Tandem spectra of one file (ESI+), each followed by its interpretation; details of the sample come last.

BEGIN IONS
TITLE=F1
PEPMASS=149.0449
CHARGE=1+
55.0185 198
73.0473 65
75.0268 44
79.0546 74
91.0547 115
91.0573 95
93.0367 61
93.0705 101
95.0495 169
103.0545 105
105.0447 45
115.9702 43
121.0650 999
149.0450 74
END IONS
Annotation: By mass alone: 95.0495 C6H7O+, 79.0546 C6H7+. Retention 1.8 min.

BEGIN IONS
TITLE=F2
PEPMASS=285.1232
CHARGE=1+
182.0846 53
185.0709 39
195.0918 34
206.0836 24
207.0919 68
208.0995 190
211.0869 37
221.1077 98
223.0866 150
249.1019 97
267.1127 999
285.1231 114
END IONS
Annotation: Tentatively Fusarindole D, O=C(CCC(O)CO)c1nccc2c1[nH]c1ccccc12 or a related isomer (C16H16N2O3, [M+H]+). Class: Harmala alkaloids. Retention 1.8 min.
Peaks:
285.1231 C16H17N2O3+ precursor
267.1127 C16H15N2O2+
249.1019 C16H13N2O+
223.0866 C14H11N2O+
221.1077 C15H13N2+
208.0995 C14H12N2+•
207.0919 C14H11N2+
Possible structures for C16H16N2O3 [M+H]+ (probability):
Fusarindole D, O=C(CCC(O)CO)c1nccc2c1[nH]c1ccccc12 0.31
Fusarindole E, O=C(c1nccc2c1[nH]c1ccccc12)C(O)CCCO 0.08
CC(O)C(O)CC(=O)c1nccc2c1[nH]c1ccccc12 (in silico) 0.03
other 0.58

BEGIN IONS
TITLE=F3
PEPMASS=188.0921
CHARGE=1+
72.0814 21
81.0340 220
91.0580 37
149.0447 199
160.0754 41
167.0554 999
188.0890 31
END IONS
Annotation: Likely siloxane background ion. Retention 1.8 min.

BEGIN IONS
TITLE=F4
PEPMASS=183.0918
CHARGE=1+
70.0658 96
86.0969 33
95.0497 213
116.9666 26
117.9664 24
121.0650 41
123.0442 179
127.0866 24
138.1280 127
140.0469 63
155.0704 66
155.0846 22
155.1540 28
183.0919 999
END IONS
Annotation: By mass alone: 86.0969 C5H12N+. Possible markers: 86.0969 (leucine or isoleucine immonium). Retention 1.8 min.

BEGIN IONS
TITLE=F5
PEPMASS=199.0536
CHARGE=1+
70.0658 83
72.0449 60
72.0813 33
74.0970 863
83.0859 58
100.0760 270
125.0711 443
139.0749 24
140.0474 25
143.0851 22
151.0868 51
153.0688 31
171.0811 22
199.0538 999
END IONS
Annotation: Ion formula probably C8H11N2O2S+. Another ion of the same compound would help confirm this. Retention 1.9 min.

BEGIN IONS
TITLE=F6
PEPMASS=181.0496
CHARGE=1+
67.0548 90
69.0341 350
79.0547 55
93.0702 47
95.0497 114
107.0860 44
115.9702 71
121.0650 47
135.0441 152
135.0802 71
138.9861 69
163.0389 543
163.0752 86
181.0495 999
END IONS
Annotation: Likely formula C9H8O4 ([M+H]+, ion C9H9O4+). Retention 1.9 min.
Peaks:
181.0495 C9H9O4+ precursor
163.0389 C9H7O3+
135.0441 C8H7O2+
95.0497 C6H7O+
93.0702 C7H9+
79.0547 C6H7+
69.0341 C4H5O+
67.0548 C5H7+

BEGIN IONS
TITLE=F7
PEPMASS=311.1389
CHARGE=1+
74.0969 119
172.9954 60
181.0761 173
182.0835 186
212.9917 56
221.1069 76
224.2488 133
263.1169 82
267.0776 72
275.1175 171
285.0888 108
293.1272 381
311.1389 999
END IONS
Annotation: Composition C18H19N2O3+; not identified further. Retention 1.9 min.

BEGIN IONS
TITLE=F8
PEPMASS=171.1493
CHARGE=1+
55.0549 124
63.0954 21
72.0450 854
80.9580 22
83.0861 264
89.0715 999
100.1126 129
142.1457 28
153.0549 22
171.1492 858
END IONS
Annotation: Likely formula C9H18N2O ([M+H]+, ion C9H19N2O+). Retention 1.9 min.
Peaks:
171.1492 C9H19N2O+ precursor
100.1126 C6H14N+
89.0715 C3H9N2O+
83.0861 C6H11+
72.0450 C3H6NO+
55.0549 C4H7+
Possible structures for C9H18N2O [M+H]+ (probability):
3-Cyclohexyl-1,1-dimethylurea, CN(C)C(=O)NC1CCCCC1 0.28
other 0.72

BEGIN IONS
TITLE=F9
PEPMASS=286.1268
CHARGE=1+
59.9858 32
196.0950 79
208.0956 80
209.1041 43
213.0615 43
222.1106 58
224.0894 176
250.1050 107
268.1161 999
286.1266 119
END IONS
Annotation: Ion formula probably C16H17N2O3+. The selected precursor is its M+1 isotope peak. Retention 1.9 min.

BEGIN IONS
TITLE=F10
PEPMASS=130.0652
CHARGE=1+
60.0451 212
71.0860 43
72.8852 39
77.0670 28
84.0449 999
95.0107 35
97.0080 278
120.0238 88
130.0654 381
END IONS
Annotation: Ion formula probably C9H8N+. This scan alone may not settle the call. Some main peaks are unassigned, so the spectrum may be mixed. Retention 2.0 min.

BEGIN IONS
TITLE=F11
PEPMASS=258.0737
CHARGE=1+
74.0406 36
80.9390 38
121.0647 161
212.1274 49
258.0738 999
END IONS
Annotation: Likely formula C12H13NO4 ([M+Na]+, ion C12H13NNaO4+). Another ion of the same compound would help confirm this. Retention 2.0 min.
Peaks:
258.0738 C12H13NNaO4+ precursor
121.0647 C8H9O+

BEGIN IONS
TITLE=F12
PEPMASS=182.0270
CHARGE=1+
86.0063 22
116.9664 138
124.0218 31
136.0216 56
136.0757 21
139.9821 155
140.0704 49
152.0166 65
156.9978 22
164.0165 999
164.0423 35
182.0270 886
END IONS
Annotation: Likely formula C8H7NO2S ([M+H]+, ion C8H8NO2S+). Retention 2.0 min.
Peaks:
182.0270 C8H8NO2S+ precursor
164.0165 C8H6NOS+
152.0166 C7H6NOS+
136.0216 C7H6NS+
Possible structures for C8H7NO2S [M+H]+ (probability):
OCc1ccc(-c2nccs2)o1 (in silico) 0.21
other 0.79

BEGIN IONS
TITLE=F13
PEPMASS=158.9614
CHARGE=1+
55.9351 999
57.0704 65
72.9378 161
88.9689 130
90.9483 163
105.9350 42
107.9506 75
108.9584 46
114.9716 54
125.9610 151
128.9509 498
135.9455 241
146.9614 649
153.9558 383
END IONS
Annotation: Likely inorganic or metal-containing ion. Retention 2.0 min.

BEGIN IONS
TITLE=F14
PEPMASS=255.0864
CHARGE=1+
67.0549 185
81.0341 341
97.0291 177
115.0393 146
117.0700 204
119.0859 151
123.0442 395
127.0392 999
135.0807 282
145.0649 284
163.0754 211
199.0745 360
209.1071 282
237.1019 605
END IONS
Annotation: Losses from the precursor: C5H8O4 to 123.0442. By mass alone: 135.0807 C9H11O+, 127.0392 C6H7O3+, 123.0442 C7H7O2+, 119.0859 C9H11+, 117.0700 C9H9+, 115.0393 C5H7O3+, 97.0291 C5H5O2+, 81.0341 C5H5O+. Retention 2.0 min.

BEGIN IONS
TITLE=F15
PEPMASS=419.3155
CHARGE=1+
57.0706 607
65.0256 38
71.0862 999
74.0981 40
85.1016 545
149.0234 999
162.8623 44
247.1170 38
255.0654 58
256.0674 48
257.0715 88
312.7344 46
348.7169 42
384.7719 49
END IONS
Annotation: Likely formula C26H42O4 ([M+H]+, ion C26H43O4+). Retention 2.1 min.
Peaks:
149.0234 C8H5O3+
85.1016 C6H13+
71.0862 C5H11+
57.0706 C4H9+
Possible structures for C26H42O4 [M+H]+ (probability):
Diisononyl phthalate, CC(C)CCCCCCOC(=O)c1ccccc1C(=O)OCCCCCCC(C)C 0.30
Bis(3,5,5-trimethylhexyl) phthalate, CC(CCOC(=O)c1ccccc1C(=O)OCCC(C)CC(C)(C)C)CC(C)(C)C 0.05
bis(2,4-dimethylheptyl) benzene-1,2-dicarboxylate, CCCC(C)CC(C)COC(=O)c1ccccc1C(=O)OCC(C)CC(C)CCC 0.03
other 0.62

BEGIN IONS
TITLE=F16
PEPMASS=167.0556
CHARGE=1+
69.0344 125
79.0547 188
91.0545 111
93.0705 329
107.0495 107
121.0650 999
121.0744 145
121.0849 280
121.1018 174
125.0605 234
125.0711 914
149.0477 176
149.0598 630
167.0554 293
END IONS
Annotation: Ion formula probably C5H11O6+. May be an in-source fragment. Retention 2.1 min.

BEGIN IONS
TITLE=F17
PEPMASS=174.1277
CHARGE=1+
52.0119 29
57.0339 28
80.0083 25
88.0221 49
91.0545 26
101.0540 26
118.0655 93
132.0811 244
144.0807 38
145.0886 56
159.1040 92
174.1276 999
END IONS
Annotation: [M+H]+ of C12H15N; probably 2,2,4-Trimethyl-1,2-dihydroquinoline, CC1=CC(C)(C)Nc2ccccc21 or a near isomer. Retention 2.2 min.
Peaks:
174.1276 C12H16N+ precursor
159.1040 C11H13N+•
145.0886 C10H11N+•
144.0807 C10H10N+
132.0811 C9H10N+
118.0655 C8H8N+
91.0545 C7H7+
Possible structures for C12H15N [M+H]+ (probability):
2,2,4-Trimethyl-1,2-dihydroquinoline, CC1=CC(C)(C)Nc2ccccc21 0.39
other 0.61

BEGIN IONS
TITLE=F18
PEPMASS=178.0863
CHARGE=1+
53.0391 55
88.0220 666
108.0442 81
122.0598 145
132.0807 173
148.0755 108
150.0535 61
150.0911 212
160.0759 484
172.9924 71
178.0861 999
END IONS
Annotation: Composition C10H12NO2+; not identified further. Retention 2.2 min.
Peaks:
178.0861 C10H12NO2+ precursor
160.0759 C10H10NO+
150.0911 C9H12NO+
148.0755 C9H10NO+
132.0807 C9H10N+
122.0598 C7H8NO+
108.0442 C6H6NO+
53.0391 C4H5+

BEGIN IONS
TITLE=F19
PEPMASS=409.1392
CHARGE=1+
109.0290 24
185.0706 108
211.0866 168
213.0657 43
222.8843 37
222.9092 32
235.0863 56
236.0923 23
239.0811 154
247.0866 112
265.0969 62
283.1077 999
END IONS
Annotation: Ion formula probably C22H21N2O6+. Retention 2.2 min.
Peaks:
283.1077 C16H15N2O3+
265.0969 C16H13N2O2+
247.0866 C16H11N2O+
239.0811 C14H11N2O2+
235.0863 C15H11N2O+
213.0657 C12H9N2O2+
211.0866 C13H11N2O+
185.0706 C11H9N2O+

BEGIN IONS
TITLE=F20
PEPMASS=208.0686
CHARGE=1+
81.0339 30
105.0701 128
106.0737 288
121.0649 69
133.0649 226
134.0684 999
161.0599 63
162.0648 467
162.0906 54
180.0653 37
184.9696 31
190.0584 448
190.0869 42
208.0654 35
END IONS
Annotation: Composition C11H11O4+; not identified further. The selected precursor is its M+1 isotope peak. Retention 2.2 min.

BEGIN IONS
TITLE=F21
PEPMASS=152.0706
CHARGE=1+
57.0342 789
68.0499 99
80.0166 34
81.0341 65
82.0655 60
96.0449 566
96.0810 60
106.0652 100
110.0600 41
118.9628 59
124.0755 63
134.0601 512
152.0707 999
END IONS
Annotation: Likely formula C8H9NO2 ([M+H]+, ion C8H10NO2+). Retention 2.2 min.
Peaks:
152.0707 C8H10NO2+ precursor
134.0601 C8H8NO+
124.0755 C7H10NO+
110.0600 C6H8NO+
106.0652 C7H8N+
96.0810 C6H10N+
96.0449 C5H6NO+
82.0655 C5H8N+
81.0341 C5H5O+
68.0499 C4H6N+
57.0342 C3H5O+
Possible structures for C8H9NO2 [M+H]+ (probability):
5-propanoyl-1H-pyrrole-2-carbaldehyde, CCC(=O)c1ccc(C=O)[nH]1 0.29
4-propanoyl-1H-pyrrole-2-carbaldehyde, CCC(=O)c1c[nH]c(C=O)c1 0.07
1-(1H-pyrrol-2-yl)butane-1,2-dione, CCC(=O)C(=O)c1ccc[nH]1 0.06
other 0.58

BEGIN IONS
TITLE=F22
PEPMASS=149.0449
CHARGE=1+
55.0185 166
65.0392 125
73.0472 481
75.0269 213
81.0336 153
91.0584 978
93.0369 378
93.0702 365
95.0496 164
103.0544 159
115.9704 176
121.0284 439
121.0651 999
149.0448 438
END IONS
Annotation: By mass alone: 95.0496 C6H7O+, 81.0336 C5H5O+. Retention 2.2 min.

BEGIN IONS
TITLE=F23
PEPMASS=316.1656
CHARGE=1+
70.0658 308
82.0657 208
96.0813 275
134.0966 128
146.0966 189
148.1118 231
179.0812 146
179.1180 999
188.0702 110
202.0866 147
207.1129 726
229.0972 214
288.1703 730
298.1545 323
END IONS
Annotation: Likely formula C17H21N3O3 ([M+H]+, ion C17H22N3O3+). Retention 2.2 min.
Peaks:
288.1703 C16H22N3O2+
229.0972 C13H13N2O2+
207.1129 C11H15N2O2+
202.0866 C12H12NO2+
188.0702 C11H10NO2+
179.1180 C10H15N2O+
179.0812 C9H11N2O2+
148.1118 C10H14N+
146.0966 C10H12N+
134.0966 C9H12N+
96.0813 C6H10N+
82.0657 C5H8N+
70.0658 C4H8N+

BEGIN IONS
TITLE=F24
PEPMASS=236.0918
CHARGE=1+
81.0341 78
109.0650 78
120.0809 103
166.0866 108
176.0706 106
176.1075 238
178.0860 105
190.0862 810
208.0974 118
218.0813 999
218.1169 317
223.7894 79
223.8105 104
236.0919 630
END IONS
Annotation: Likely formula C12H13NO4 ([M+H]+, ion C12H14NO4+). Retention 2.3 min.
Peaks:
236.0919 C12H14NO4+ precursor
218.0813 C12H12NO3+
208.0974 C11H14NO3+
190.0862 C11H12NO2+
178.0860 C10H12NO2+
176.0706 C10H10NO2+
166.0866 C9H12NO2+
120.0809 C8H10N+
109.0650 C7H9O+
81.0341 C5H5O+
Possible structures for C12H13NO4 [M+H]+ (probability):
2-(2-oxopropanoylamino)-3-phenylpropanoic acid, CC(=O)C(=O)NC(Cc1ccccc1)C(=O)O 0.26
other 0.74

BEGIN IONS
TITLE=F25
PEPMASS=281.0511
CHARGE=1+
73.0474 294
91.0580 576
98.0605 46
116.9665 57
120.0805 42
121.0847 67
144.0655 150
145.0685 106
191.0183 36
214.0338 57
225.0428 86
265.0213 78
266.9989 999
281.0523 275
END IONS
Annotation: Likely siloxane background ion. Retention 2.3 min.

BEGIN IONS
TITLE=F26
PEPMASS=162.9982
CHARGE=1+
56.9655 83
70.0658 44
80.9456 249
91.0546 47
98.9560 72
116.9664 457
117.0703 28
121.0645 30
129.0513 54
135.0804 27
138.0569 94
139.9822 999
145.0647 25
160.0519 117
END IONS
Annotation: Likely inorganic or metal-containing ion. Retention 2.3 min.

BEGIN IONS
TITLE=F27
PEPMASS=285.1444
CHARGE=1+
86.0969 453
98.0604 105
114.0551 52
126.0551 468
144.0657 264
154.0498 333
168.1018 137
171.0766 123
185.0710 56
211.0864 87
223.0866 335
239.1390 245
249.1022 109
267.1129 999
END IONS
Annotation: Ion formula probably C13H21N2O5+. Retention 2.3 min.
Peaks:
239.1390 C12H19N2O3+
185.0710 C11H9N2O+
171.0766 C7H11N2O3+
168.1018 C9H14NO2+
154.0498 C7H8NO3+
144.0657 C6H10NO3+
126.0551 C6H8NO2+
114.0551 C5H8NO2+
98.0604 C5H8NO+
86.0969 C5H12N+
Possible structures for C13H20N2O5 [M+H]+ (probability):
CCC(C)C(NC(=O)CCN1C(=O)CCC1=O)C(=O)O 0.06
CCC(C)C(NC(=O)C(C)N1C(=O)CCC1=O)C(=O)O 0.04
other 0.90

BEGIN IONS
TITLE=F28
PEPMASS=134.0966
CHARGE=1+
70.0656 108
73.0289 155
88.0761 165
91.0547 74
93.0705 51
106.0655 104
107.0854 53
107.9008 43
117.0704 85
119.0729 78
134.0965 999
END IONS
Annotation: Composition C9H12N+; not identified further. Retention 2.4 min.
Peaks:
134.0965 C9H12N+ precursor
119.0729 C8H9N+•
117.0704 C9H9+
107.0854 C8H11+
106.0655 C7H8N+
93.0705 C7H9+
91.0547 C7H7+
70.0656 C4H8N+

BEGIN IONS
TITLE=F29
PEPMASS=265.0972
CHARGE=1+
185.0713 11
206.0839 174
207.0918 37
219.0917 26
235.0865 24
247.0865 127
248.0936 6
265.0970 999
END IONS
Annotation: Likely Perlolyrine, OCc1ccc(-c2nccc3c2[nH]c2ccccc23)o1 (C16H12N2O2, [M+H]+). Retention 2.4 min.
Peaks:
265.0970 C16H13N2O2+ precursor
247.0865 C16H11N2O+
235.0865 C15H11N2O+
219.0917 C15H11N2+
207.0918 C14H11N2+
206.0839 C14H10N2+•
185.0713 C11H9N2O+
Possible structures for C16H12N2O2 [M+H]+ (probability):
Perlolyrine, OCc1ccc(-c2nccc3c2[nH]c2ccccc23)o1 0.74
other 0.26

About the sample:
Listed for the study as a whole: Botrytis cinerea, Bacillus subtilis
Mass spectrometer: Q Exactive HF
Method: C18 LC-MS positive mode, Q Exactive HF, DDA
Title: Botrytis-Bacillus - Interaction
